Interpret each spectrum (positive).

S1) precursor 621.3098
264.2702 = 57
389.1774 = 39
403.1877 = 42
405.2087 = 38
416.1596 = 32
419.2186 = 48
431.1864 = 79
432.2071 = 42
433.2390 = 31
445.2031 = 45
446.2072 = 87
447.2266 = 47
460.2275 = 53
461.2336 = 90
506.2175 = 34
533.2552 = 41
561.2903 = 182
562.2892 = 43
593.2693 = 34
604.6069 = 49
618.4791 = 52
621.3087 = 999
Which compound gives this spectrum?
Best ion formula, uncertain: C37H41N4O5+. This scan alone may not settle the call. Confidence 0.68. Retention 7.7 min.
Possible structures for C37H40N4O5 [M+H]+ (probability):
  C=Cc1c(C)c2cc3nc(c4c5[nH]c(cc6nc(cc1[nH]2)C(C)=C6CC)c(C)c5C(=C)C4(O)C(=O)OC)C(CCC(=O)OCC)C3: 24%
  other: 76%

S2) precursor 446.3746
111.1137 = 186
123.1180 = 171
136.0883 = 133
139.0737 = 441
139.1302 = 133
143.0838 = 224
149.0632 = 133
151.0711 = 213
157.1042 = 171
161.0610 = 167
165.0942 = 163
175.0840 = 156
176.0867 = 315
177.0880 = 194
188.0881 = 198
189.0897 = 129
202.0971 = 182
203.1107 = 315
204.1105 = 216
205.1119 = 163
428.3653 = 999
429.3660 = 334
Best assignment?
Unassigned. Retention 8.8 min.

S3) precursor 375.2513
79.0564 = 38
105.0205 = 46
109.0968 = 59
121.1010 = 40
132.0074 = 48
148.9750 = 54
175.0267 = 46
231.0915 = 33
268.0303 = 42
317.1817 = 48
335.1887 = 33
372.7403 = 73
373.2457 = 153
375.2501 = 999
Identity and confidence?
Best ion formula, uncertain: C23H35O4+. This scan alone may not settle the call. Retention 5.5 min.

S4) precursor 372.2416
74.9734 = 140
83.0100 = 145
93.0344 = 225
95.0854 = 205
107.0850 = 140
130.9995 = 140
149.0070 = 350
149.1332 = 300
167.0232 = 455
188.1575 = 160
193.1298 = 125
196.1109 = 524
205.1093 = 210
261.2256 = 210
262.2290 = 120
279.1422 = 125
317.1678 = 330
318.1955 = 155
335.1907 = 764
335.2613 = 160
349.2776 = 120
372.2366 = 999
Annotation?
Low-mass fragments fit 107.0850 C8H11+, 95.0854 C7H11+. Retention 5.5 min.

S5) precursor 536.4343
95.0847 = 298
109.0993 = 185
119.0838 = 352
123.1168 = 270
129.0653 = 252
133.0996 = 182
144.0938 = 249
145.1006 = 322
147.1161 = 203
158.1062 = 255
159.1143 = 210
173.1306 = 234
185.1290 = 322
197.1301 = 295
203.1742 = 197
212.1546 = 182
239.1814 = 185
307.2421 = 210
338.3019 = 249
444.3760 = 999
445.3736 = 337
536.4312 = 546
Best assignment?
Low-mass fragments fit 145.1006 C11H13+, 123.1168 C9H15+, 95.0847 C7H11+. Retention 9.1 min.

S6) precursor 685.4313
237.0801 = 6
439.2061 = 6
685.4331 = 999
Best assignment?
The ion is C42H63NaO4P+. This ion alone may not settle the call. Retention 9.9 min.

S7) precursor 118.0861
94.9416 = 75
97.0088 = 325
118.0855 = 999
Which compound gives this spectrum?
Best ion formula, uncertain: C5H12NO2+. This scan alone may not settle the call. Retention 7.6 min.

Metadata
Organism or sample type: Homo sapiens
Mass spectrometer: maXis
Material: feces
Extract: methanol-water (1:1)
Clinical group: healthy
Method: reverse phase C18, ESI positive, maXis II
Title: twin study
Accession: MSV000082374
